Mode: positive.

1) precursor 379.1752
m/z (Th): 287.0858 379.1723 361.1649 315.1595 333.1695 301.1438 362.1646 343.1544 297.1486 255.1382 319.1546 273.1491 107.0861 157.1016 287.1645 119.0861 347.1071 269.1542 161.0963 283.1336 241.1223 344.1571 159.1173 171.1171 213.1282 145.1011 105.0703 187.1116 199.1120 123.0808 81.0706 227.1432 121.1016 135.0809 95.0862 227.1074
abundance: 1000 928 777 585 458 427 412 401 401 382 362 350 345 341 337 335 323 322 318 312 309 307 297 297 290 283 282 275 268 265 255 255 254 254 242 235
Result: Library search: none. No formula scored well. Mass differences fit H2O to 361.1649, 2 H2O to 343.1544, C2H4O2 to 319.1546, CH2O2 + H2O to 315.1595. Fragments with one fitting formula: 171.1171 C13H15+, 161.0963 C11H13O+, 159.1173 C12H15+, 157.1016 C12H13+, 135.0809 C9H11O+, 123.0808 C8H11O+, 121.1016 C9H13+, 119.0861 C9H11+, 107.0861 C8H11+, 105.0703 C8H9+, 95.0862 C7H11+, 81.0706 C6H9+. It comes off at 427 s.

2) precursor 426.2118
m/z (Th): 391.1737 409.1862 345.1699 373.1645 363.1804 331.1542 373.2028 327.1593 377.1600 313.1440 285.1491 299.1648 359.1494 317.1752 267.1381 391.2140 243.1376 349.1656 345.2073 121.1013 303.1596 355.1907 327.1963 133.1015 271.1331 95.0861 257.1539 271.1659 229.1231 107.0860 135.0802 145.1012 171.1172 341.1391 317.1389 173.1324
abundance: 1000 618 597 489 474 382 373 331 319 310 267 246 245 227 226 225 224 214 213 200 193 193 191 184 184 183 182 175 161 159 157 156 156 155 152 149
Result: Ion C21H32NO8+, likely [M+NH4]+ of C21H28O8; structure open. It comes off at 428 s.
Peak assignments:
- 409.1862 C21H29O8+ loss of NH3
- 377.1600 C20H25O7+ loss of CH7NO
- 363.1804 C20H27O6+ loss of CH5NO2
- 359.1494 C20H23O6+ loss of CH9NO2
- 349.1656 C19H25O6+ loss of C2H7NO2
- 345.1699 C20H25O5+ loss of CH7NO3
- 341.1391 C20H21O5+ loss of CH11NO3
- 331.1542 C19H23O5+ loss of C2H9NO3
- 327.1593 C20H23O4+ loss of CH9NO4
- 317.1752 C19H25O4+ loss of C2H7NO4
- 317.1389 C18H21O5+ loss of C3H11NO3
- 313.1440 C19H21O4+ loss of C2H11NO4
- 303.1596 C18H23O4+ loss of C3H9NO4
- 299.1648 C19H23O3+ loss of C2H9NO5
- 285.1491 C18H21O3+ loss of C3H11NO5
- 267.1381 C18H19O2+ loss of C3H13NO6
- 257.1539 C17H21O2+ loss of C4H11NO6
- 229.1231 C15H17O2+ loss of C6H15NO6
- 173.1324 C13H17+
- 171.1172 C13H15+
- 135.0802 C9H11O+
- 133.1015 C10H13+
- 121.1013 C9H13+
- 107.0860 C8H11+
- 95.0861 C7H11+

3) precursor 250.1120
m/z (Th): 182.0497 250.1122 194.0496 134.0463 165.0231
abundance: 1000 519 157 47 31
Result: [M+H]+ of C11H15N5S; best candidate, uncertain: N-(3-methylbut-2-enyl)-2-methylsulfanyl-7H-purin-6-amine, CSc1nc(NCC=C(C)C)c2[nH]cnc2n1. It comes off at 428 s.
Candidates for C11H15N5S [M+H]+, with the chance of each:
- 61% N-(3-methylbut-2-enyl)-2-methylsulfanyl-7H-purin-6-amine, CSc1nc(NCC=C(C)C)c2[nH]cnc2n1
- 39% other
Peak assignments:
- 250.1122 precursor
- 194.0496 C7H8N5S+ loss of C4H8
- 182.0497 C6H8N5S+ loss of C5H8
- 134.0463 C5H4N5+ loss of C6H12S

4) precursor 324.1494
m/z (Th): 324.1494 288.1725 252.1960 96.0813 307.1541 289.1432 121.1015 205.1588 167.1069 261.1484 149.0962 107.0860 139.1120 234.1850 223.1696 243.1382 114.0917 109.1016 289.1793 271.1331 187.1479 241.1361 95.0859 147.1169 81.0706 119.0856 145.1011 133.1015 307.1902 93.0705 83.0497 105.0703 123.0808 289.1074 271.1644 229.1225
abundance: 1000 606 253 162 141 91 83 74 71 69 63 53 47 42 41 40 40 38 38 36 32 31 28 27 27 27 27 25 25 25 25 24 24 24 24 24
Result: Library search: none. No formula scored well. Fragments with one fitting formula: 139.1120 C9H15O+, 121.1015 C9H13+, 114.0917 C6H12NO+, 109.1016 C8H13+, 107.0860 C8H11+, 96.0813 C6H10N+. It comes off at 432 s.

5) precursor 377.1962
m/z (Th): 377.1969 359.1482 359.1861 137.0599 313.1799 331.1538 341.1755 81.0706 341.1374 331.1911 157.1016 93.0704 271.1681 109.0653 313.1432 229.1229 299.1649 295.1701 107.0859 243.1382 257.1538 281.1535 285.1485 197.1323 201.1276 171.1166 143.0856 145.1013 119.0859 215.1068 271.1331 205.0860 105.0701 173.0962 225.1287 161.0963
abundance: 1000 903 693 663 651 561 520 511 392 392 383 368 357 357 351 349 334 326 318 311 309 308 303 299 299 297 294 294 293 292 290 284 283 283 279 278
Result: Ion C21H29O6+, likely [M+H]+ of C21H28O6; structure open. It comes off at 437 s.
Peak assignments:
- 377.1969 precursor
- 359.1861 C21H27O5+ loss of H2O
- 341.1755 C21H25O4+ loss of 2 H2O
- 331.1911 C20H27O4+ loss of CH2O2
- 313.1799 C20H25O3+ loss of CH2O2 + H2O
- 299.1649 C19H23O3+ loss of C2H6O3
- 295.1701 C20H23O2+ loss of CH6O4
- 271.1331 C17H19O3+ loss of C4H10O3
- 257.1538 C17H21O2+ loss of C4H8O4
- 243.1382 C16H19O2+ loss of C5H10O4
- 229.1229 C15H17O2+ loss of C6H12O4
- 225.1287 C16H17O+ loss of C5H12O5
- 215.1068 C14H15O2+ loss of C7H14O4
- 205.0860 C12H13O3+ loss of C9H16O3
- 201.1276 C14H17O+ loss of C7H12O5
- 197.1323 C15H17+ loss of C6H12O6
- 173.0962 C12H13O+
- 171.1166 C13H15+
- 161.0963 C11H13O+
- 157.1016 C12H13+
- 143.0856 C11H11+
- 137.0599 C8H9O2+
- 119.0859 C9H11+
- 109.0653 C7H9O+
- 107.0859 C8H11+
- 105.0701 C8H9+
- 93.0704 C7H9+
- 81.0706 C6H9+

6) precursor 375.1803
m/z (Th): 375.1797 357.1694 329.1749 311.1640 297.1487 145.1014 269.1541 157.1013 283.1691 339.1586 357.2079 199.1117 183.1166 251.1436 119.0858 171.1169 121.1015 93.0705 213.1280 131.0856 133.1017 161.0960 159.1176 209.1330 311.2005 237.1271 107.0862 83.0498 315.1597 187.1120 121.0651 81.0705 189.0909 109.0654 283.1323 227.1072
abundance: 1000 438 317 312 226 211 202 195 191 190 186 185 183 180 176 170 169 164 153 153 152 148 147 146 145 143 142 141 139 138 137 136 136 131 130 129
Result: Composition C21H27O6+; not identified further. It comes off at 437 s.
Peak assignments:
- 375.1797 precursor
- 329.1749 C20H25O4+ loss of CH2O2
- 315.1597 C19H23O4+ loss of C2H4O2
- 297.1487 C19H21O3+ loss of C2H6O3
- 269.1541 C18H21O2+ loss of C3H6O4
- 251.1436 C18H19O+ loss of C3H8O5
- 227.1072 C15H15O2+ loss of C6H12O4
- 213.1280 C15H17O+ loss of C6H10O5
- 209.1330 C16H17+ loss of C5H10O6
- 199.1117 C14H15O+ loss of C7H12O5
- 189.0909 C12H13O2+ loss of C9H14O4
- 187.1120 C13H15O+ loss of C8H12O5
- 183.1166 C14H15+ loss of C7H12O6
- 171.1169 C13H15+
- 161.0960 C11H13O+
- 159.1176 C12H15+
- 157.1013 C12H13+
- 133.1017 C10H13+
- 131.0856 C10H11+
- 121.1015 C9H13+
- 121.0651 C8H9O+
- 119.0858 C9H11+
- 109.0654 C7H9O+
- 107.0862 C8H11+
- 93.0705 C7H9+
- 83.0498 C5H7O+
- 81.0705 C6H9+

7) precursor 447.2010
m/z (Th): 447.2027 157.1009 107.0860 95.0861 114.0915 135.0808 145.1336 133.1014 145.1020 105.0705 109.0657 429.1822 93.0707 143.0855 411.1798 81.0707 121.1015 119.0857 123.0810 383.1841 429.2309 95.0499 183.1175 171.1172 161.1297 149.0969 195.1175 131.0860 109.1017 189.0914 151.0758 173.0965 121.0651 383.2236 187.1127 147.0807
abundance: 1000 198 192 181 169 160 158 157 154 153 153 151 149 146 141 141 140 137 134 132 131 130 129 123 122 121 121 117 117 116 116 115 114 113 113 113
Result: Composition C24H31O8+; not identified further. This scan alone may not settle the call. It comes off at 438 s.
Peak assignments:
- 447.2027 precursor
- 195.1175 C15H15+
- 189.0914 C12H13O2+
- 187.1127 C13H15O+
- 183.1175 C14H15+
- 173.0965 C12H13O+
- 171.1172 C13H15+
- 157.1009 C12H13+
- 151.0758 C9H11O2+
- 149.0969 C10H13O+
- 147.0807 C10H11O+
- 143.0855 C11H11+
- 135.0808 C9H11O+
- 133.1014 C10H13+
- 131.0860 C10H11+
- 123.0810 C8H11O+
- 121.1015 C9H13+
- 121.0651 C8H9O+
- 119.0857 C9H11+
- 109.1017 C8H13+
- 109.0657 C7H9O+
- 107.0860 C8H11+
- 105.0705 C8H9+
- 95.0861 C7H11+
- 95.0499 C6H7O+
- 93.0707 C7H9+
- 81.0707 C6H9+

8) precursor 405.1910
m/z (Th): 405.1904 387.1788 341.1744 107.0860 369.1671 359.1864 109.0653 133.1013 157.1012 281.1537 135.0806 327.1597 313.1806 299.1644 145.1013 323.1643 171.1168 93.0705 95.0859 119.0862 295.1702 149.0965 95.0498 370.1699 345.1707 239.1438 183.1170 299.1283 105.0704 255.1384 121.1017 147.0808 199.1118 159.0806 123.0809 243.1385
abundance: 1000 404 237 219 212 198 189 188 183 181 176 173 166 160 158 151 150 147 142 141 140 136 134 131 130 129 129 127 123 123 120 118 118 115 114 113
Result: Ion C22H29O7+, likely [M+H]+ of C22H28O7; structure open. It comes off at 438 s.
Peak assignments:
- 405.1904 precursor
- 359.1864 C21H27O5+ loss of CH2O2
- 345.1707 C20H25O5+ loss of C2H4O2
- 327.1597 C20H23O4+ loss of C2H6O3
- 323.1643 C21H23O3+ loss of CH6O4
- 313.1806 C20H25O3+ loss of C2H4O4
- 299.1644 C19H23O3+ loss of C3H6O4
- 299.1283 C18H19O4+ loss of C4H10O3
- 295.1702 C20H23O2+ loss of C2H6O5
- 281.1537 C19H21O2+ loss of C3H8O5
- 255.1384 C17H19O2+ loss of C5H10O5
- 243.1385 C16H19O2+ loss of C6H10O5
- 239.1438 C17H19O+ loss of C5H10O6
- 199.1118 C14H15O+
- 183.1170 C14H15+
- 171.1168 C13H15+
- 159.0806 C11H11O+
- 157.1012 C12H13+
- 149.0965 C10H13O+
- 147.0808 C10H11O+
- 135.0806 C9H11O+
- 133.1013 C10H13+
- 123.0809 C8H11O+
- 121.1017 C9H13+
- 119.0862 C9H11+
- 109.0653 C7H9O+
- 107.0860 C8H11+
- 105.0704 C8H9+
- 95.0859 C7H11+
- 95.0498 C6H7O+
- 93.0705 C7H9+

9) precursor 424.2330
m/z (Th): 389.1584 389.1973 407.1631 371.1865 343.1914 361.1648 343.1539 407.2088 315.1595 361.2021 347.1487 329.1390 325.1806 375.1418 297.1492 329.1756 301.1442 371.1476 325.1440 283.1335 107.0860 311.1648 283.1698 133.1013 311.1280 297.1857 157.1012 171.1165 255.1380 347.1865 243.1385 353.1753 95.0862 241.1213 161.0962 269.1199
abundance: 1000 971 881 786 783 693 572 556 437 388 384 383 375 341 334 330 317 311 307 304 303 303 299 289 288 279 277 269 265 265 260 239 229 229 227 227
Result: Ion C22H34NO7+, likely [M+NH4]+ of C22H30O7; structure open. It comes off at 439 s.
Peak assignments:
- 407.2088 C22H31O7+ loss of NH3
- 389.1973 C22H29O6+ loss of H2O + NH3
- 371.1865 C22H27O5+ loss of 2 H2O + NH3
- 361.2021 C21H29O5+ loss of CH5NO2
- 361.1648 C20H25O6+ loss of C2H9NO
- 353.1753 C22H25O4+ loss of H9NO3
- 347.1865 C20H27O5+ loss of C2H7NO2
- 343.1914 C21H27O4+ loss of CH7NO3
- 329.1756 C20H25O4+ loss of C2H9NO3
- 329.1390 C19H21O5+ loss of C3H13NO2
- 325.1806 C21H25O3+ loss of CH9NO4
- 325.1440 C20H21O4+ loss of C2H13NO3
- 315.1595 C19H23O4+ loss of C3H11NO3
- 311.1648 C20H23O3+ loss of C2H11NO4
- 311.1280 C19H19O4+ loss of C3H15NO3
- 297.1857 C20H25O2+ loss of C2H9NO5
- 297.1492 C19H21O3+ loss of C3H13NO4
- 283.1698 C19H23O2+ loss of C3H11NO5
- 243.1385 C16H19O2+ loss of C6H15NO5
- 171.1165 C13H15+
- 161.0962 C11H13O+
- 157.1012 C12H13+
- 133.1013 C10H13+
- 107.0860 C8H11+
- 95.0862 C7H11+

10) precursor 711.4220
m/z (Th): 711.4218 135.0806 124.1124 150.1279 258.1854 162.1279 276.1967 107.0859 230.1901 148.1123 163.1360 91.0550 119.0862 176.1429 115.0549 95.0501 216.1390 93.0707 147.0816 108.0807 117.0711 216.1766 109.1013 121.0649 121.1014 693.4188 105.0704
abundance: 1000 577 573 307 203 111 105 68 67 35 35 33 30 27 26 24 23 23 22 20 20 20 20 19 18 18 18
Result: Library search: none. Formula candidates: C40H59N2O9+ (85% of fragment height). Fragments with one fitting formula: 162.1279 C11H16N+, 150.1279 C10H16N+, 148.1123 C10H14N+, 135.0806 C9H11O+, 124.1124 C8H14N+, 119.0862 C9H11+, 107.0859 C8H11+, 91.0550 C7H7+. It comes off at 440 s.

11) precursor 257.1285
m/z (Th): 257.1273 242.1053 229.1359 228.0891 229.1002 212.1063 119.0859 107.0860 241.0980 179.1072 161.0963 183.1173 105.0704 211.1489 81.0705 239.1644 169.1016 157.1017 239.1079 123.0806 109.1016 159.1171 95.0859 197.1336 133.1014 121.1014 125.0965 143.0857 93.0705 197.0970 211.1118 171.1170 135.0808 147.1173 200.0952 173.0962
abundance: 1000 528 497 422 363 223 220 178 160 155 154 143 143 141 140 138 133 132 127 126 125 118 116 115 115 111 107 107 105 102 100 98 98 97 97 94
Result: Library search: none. No formula scored well. Fragments with one fitting formula: 171.1170 C13H15+, 169.1016 C13H13+, 161.0963 C11H13O+, 159.1171 C12H15+, 157.1017 C12H13+, 147.1173 C11H15+, 143.0857 C11H11+, 135.0808 C9H11O+, 133.1014 C10H13+, 123.0806 C8H11O+, 121.1014 C9H13+, 119.0859 C9H11+, 109.1016 C8H13+, 107.0860 C8H11+, 105.0704 C8H9+, 95.0859 C7H11+, 93.0705 C7H9+, 81.0705 C6H9+. It comes off at 441 s.

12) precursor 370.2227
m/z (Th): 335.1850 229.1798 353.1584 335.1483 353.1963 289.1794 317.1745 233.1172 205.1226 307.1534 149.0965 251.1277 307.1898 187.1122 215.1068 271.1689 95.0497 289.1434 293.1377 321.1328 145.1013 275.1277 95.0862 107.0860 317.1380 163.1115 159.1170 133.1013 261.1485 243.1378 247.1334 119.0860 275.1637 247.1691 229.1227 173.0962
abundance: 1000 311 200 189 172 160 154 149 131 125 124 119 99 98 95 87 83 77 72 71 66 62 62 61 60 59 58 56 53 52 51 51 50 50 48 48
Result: Ion C19H32NO6+, likely [M+NH4]+ of C19H28O6; structure open. It comes off at 445 s.

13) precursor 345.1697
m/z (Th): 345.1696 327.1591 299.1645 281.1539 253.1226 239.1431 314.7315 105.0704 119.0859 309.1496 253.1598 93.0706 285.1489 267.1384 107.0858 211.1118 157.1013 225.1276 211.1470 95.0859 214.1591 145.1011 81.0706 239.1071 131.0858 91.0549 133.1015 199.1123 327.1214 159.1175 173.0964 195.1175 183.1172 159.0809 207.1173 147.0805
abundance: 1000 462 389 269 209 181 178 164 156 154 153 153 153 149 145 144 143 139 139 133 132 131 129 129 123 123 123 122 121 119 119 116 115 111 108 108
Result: Composition C20H25O5+; not identified further. It comes off at 445 s.
Peak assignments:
- 345.1696 precursor
- 309.1496 C20H21O3+ loss of 2 H2O
- 299.1645 C19H23O3+ loss of CH2O2
- 285.1489 C18H21O3+ loss of C2H4O2
- 281.1539 C19H21O2+ loss of CH2O2 + H2O
- 267.1384 C18H19O2+ loss of C2H6O3
- 253.1598 C18H21O+ loss of C2H4O4
- 253.1226 C17H17O2+ loss of C3H8O3
- 239.1431 C17H19O+ loss of C3H6O4
- 239.1071 C16H15O2+ loss of C4H10O3
- 225.1276 C16H17O+ loss of C4H8O4
- 211.1118 C15H15O+ loss of C5H10O4
- 207.1173 C16H15+ loss of C4H10O5
- 199.1123 C14H15O+ loss of C6H10O4
- 195.1175 C15H15+ loss of C5H10O5
- 183.1172 C14H15+ loss of C6H10O5
- 173.0964 C12H13O+ loss of C8H12O4
- 159.1175 C12H15+ loss of C8H10O5
- 159.0809 C11H11O+ loss of C9H14O4
- 157.1013 C12H13+ loss of C8H12O5
- 147.0805 C10H11O+ loss of C10H14O4
- 133.1015 C10H13+
- 131.0858 C10H11+
- 119.0859 C9H11+
- 107.0858 C8H11+
- 105.0704 C8H9+
- 95.0859 C7H11+
- 93.0706 C7H9+
- 91.0549 C7H7+
- 81.0706 C6H9+

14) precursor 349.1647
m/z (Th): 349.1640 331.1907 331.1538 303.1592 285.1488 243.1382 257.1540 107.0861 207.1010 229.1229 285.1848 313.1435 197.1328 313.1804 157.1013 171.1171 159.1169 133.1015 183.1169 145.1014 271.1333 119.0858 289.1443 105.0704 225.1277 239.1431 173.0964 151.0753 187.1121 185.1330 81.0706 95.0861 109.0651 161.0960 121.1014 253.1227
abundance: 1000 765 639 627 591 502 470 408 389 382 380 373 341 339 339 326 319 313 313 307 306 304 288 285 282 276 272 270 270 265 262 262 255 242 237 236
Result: Ion C19H25O6+, likely [M+H]+ of C19H24O6; structure open. It comes off at 445 s.
Peak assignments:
- 349.1640 precursor
- 313.1435 C19H21O4+ loss of 2 H2O
- 303.1592 C18H23O4+ loss of CH2O2
- 289.1443 C17H21O4+ loss of C2H4O2
- 285.1488 C18H21O3+ loss of CH2O2 + H2O
- 271.1333 C17H19O3+ loss of C2H6O3
- 257.1540 C17H21O2+ loss of C2H4O4
- 253.1227 C17H17O2+ loss of C2H8O4
- 243.1382 C16H19O2+ loss of C3H6O4
- 239.1431 C17H19O+ loss of C2H6O5
- 229.1229 C15H17O2+ loss of C4H8O4
- 225.1277 C16H17O+ loss of C3H8O5
- 197.1328 C15H17+ loss of C4H8O6
- 187.1121 C13H15O+ loss of C6H10O5
- 185.1330 C14H17+ loss of C5H8O6
- 183.1169 C14H15+ loss of C5H10O6
- 173.0964 C12H13O+ loss of C7H12O5
- 171.1171 C13H15+ loss of C6H10O6
- 161.0960 C11H13O+ loss of C8H12O5
- 159.1169 C12H15+ loss of C7H10O6
- 157.1013 C12H13+ loss of C7H12O6
- 151.0753 C9H11O2+ loss of C10H14O4
- 133.1015 C10H13+
- 121.1014 C9H13+
- 119.0858 C9H11+
- 109.0651 C7H9O+
- 107.0861 C8H11+
- 105.0704 C8H9+
- 95.0861 C7H11+
- 81.0706 C6H9+

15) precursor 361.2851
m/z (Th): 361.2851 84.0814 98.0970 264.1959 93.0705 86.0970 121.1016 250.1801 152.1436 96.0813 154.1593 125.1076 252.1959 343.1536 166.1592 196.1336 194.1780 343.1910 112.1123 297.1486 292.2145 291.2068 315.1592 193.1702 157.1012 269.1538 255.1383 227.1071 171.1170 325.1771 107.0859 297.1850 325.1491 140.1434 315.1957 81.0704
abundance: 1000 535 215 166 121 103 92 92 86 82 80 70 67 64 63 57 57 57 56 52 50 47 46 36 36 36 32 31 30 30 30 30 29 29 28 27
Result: Ion formula probably C22H37N2O2+. This ion alone may not settle the call. It comes off at 450 s.
Peak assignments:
- 361.2851 precursor
- 291.2068 C17H27N2O2+ loss of C5H10
- 264.1959 C16H26NO2+ loss of C6H11N
- 252.1959 C15H26NO2+ loss of C7H11N
- 250.1801 C15H24NO2+ loss of C7H13N
- 196.1336 C11H18NO2+ loss of C11H19N
- 193.1702 C12H21N2+ loss of C10H16O2
- 171.1170 C13H15+ loss of C9H22N2O2
- 166.1592 C11H20N+ loss of C11H17NO2
- 157.1012 C12H13+
- 154.1593 C10H20N+
- 152.1436 C10H18N+
- 140.1434 C9H18N+
- 125.1076 C7H13N2+
- 121.1016 C9H13+
- 112.1123 C7H14N+
- 107.0859 C8H11+
- 98.0970 C6H12N+
- 96.0813 C6H10N+
- 93.0705 C7H9+
- 86.0970 C5H12N+
- 84.0814 C5H10N+
- 81.0704 C6H9+

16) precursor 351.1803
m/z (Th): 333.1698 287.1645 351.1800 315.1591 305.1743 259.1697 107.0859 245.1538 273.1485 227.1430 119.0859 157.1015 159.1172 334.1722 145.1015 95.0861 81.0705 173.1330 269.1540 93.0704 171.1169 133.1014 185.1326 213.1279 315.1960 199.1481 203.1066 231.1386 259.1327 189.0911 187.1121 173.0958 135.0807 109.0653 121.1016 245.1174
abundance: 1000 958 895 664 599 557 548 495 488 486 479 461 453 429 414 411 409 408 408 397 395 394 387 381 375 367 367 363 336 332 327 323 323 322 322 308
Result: Ion C19H27O6+, likely [M+H]+ of C19H26O6; structure open. It comes off at 450 s.
Peak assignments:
- 351.1800 precursor
- 333.1698 C19H25O5+ loss of H2O
- 287.1645 C18H23O3+ loss of CH2O2 + H2O
- 273.1485 C17H21O3+ loss of C2H6O3
- 269.1540 C18H21O2+ loss of CH6O4
- 259.1697 C17H23O2+ loss of C2H4O4
- 245.1538 C16H21O2+ loss of C3H6O4
- 245.1174 C15H17O3+ loss of C4H10O3
- 231.1386 C15H19O2+ loss of C4H8O4
- 227.1430 C16H19O+ loss of C3H8O5
- 213.1279 C15H17O+ loss of C4H10O5
- 203.1066 C13H15O2+ loss of C6H12O4
- 199.1481 C15H19+ loss of C4H8O6
- 189.0911 C12H13O2+ loss of C7H14O4
- 187.1121 C13H15O+ loss of C6H12O5
- 185.1326 C14H17+ loss of C5H10O6
- 173.1330 C13H17+ loss of C6H10O6
- 173.0958 C12H13O+ loss of C7H14O5
- 171.1169 C13H15+ loss of C6H12O6
- 159.1172 C12H15+ loss of C7H12O6
- 157.1015 C12H13+ loss of C7H14O6
- 135.0807 C9H11O+
- 133.1014 C10H13+
- 121.1016 C9H13+
- 119.0859 C9H11+
- 109.0653 C7H9O+
- 107.0859 C8H11+
- 95.0861 C7H11+
- 93.0704 C7H9+
- 81.0705 C6H9+

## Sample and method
Source given for the study: environmental samples
MS platform: Q Exactive
Study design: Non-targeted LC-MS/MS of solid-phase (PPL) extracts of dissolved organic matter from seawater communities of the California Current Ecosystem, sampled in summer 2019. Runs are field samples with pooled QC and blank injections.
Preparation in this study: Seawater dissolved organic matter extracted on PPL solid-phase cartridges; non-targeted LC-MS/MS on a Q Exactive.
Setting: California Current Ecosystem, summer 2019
Extract: PPL solid-phase extraction
Material: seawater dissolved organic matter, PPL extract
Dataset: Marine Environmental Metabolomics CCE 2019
